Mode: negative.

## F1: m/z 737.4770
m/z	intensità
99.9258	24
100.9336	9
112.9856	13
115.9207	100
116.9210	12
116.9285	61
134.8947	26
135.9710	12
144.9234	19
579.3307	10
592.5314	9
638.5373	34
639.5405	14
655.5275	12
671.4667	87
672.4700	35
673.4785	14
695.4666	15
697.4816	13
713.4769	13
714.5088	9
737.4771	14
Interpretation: Losses from the precursor: C2H2O to 695.4666.

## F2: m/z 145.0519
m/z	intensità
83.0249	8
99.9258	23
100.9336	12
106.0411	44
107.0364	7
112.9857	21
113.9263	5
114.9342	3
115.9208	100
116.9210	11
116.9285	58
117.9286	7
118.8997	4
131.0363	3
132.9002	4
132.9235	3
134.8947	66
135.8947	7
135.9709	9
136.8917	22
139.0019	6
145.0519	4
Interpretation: Unassigned.

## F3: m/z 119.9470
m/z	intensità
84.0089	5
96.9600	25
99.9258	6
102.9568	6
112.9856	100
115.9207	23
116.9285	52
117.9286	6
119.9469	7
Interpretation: Likely inorganic or metal-containing ion. Estimated probability 0.65.
